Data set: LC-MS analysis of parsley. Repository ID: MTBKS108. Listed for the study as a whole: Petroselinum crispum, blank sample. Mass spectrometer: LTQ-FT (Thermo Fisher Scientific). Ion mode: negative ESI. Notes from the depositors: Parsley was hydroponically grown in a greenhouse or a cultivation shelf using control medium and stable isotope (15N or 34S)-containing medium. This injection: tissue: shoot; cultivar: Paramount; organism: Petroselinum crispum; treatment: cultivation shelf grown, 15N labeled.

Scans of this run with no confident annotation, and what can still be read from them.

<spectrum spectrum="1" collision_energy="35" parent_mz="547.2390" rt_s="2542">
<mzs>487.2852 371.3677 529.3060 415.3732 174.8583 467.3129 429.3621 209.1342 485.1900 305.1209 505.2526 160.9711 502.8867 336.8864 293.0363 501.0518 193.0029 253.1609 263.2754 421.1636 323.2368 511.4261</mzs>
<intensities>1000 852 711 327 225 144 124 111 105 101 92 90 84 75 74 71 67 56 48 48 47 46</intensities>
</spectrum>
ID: Ion formula probably C25H39O13-. A better scan would help confirm this. Much of the strong signal is not assigned to this ion.

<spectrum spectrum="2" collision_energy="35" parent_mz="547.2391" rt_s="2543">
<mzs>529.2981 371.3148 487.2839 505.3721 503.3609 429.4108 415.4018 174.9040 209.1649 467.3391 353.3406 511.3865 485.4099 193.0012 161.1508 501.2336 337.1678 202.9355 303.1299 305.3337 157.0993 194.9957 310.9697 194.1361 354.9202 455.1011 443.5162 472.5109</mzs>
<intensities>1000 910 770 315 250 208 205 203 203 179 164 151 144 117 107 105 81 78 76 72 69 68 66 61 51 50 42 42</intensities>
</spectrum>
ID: Ion formula probably C25H39O13-. A better scan would help confirm this. Much of the strong signal is not assigned to this ion.

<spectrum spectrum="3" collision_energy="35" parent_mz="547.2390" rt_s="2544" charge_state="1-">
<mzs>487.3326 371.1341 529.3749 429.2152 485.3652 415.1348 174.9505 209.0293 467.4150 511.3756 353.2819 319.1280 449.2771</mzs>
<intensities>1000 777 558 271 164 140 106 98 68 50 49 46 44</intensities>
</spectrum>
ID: Ion formula probably C25H39O13-. Much of the strong signal is not assigned to this ion.

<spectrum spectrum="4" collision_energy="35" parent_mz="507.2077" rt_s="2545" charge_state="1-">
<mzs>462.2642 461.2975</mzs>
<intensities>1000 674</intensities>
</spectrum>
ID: Ion formula probably C22H35O13-. A better scan would help confirm this. Much of the strong signal is not assigned to this ion.

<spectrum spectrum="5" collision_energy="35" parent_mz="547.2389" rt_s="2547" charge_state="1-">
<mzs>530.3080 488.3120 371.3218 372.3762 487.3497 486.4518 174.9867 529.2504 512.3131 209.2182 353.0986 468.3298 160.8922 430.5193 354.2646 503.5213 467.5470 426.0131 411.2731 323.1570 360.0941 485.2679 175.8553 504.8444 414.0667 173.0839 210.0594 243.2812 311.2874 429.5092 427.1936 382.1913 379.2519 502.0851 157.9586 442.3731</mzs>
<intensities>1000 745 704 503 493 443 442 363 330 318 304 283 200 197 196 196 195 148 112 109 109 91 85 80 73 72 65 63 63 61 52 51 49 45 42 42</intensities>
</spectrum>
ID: Ion formula probably C25H39O13-. A better scan would help confirm this. Much of the strong signal is not assigned to this ion.

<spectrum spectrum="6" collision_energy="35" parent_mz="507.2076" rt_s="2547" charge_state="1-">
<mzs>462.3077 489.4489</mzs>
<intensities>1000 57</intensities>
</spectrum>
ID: Ion formula probably C22H35O13-. A better scan would help confirm this. Much of the strong signal is not assigned to this ion.

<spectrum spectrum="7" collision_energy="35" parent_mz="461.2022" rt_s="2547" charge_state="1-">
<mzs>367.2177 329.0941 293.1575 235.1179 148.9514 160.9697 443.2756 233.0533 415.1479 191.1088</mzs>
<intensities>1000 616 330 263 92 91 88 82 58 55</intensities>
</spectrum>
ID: Ion formula probably C21H33O11-. This ion alone may not settle the call. Much of the strong signal is not assigned to this ion.

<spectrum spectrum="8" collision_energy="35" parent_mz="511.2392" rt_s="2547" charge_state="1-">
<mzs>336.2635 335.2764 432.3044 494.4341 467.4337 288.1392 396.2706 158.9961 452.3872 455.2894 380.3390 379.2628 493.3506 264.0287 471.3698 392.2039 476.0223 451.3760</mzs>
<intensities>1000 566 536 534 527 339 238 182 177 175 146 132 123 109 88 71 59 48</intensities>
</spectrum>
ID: Ion formula probably C22H39O13-. A better scan would help confirm this. Much of the strong signal is not assigned to this ion.

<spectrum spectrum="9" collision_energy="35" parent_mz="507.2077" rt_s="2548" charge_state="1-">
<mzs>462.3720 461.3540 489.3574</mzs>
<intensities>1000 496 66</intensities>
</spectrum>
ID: Ion formula probably C22H35O13-. A better scan would help confirm this. Much of the strong signal is not assigned to this ion.

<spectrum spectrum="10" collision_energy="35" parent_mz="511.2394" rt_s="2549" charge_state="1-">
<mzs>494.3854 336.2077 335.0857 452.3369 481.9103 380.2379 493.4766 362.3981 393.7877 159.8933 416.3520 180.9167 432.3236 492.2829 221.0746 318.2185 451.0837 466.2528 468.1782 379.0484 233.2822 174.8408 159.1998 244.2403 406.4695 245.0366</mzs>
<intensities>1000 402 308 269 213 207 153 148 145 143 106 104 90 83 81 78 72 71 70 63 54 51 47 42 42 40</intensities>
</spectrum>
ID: Ion formula probably C22H39O13-. A better scan would help confirm this. Much of the strong signal is not assigned to this ion.

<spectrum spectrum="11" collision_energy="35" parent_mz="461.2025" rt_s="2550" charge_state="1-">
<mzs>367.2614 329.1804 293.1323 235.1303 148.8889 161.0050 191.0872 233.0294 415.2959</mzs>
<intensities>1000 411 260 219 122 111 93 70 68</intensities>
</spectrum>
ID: Ion formula probably C21H33O11-. This ion alone may not settle the call. Much of the strong signal is not assigned to this ion.

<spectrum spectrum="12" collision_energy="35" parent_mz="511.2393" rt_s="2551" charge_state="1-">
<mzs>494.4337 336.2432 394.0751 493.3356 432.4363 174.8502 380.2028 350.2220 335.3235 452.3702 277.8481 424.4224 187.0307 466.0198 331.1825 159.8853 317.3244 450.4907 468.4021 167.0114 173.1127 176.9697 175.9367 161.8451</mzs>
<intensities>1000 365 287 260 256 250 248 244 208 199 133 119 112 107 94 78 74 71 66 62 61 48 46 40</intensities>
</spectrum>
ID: Ion formula probably C22H39O13-. A better scan would help confirm this. Much of the strong signal is not assigned to this ion.

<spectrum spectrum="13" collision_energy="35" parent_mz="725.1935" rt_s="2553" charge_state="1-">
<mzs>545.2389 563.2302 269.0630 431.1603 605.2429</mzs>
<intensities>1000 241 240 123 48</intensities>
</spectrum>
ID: Ion formula probably C32H37O19-. This ion alone may not settle the call.

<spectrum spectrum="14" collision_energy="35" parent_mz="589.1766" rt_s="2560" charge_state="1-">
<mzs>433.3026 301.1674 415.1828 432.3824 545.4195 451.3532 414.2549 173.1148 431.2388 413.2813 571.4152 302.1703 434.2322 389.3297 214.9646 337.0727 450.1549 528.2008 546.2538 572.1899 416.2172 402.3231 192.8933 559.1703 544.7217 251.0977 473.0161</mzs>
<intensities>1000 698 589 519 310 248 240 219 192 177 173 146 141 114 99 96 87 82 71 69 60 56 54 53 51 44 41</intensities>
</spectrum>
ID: Ion formula probably C25H33O16-. Much of the strong signal is not assigned to this ion.

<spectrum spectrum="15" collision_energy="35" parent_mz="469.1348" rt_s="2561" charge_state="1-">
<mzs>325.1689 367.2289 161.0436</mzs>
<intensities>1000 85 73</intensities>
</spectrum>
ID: Ion formula probably C21H25O12-. A better scan would help confirm this. Much of the strong signal is not assigned to this ion.

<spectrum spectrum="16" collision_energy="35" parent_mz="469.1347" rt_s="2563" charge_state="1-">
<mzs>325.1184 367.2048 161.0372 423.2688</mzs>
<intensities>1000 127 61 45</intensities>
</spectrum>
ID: Ion formula probably C21H25O12-. A better scan would help confirm this. Much of the strong signal is not assigned to this ion.
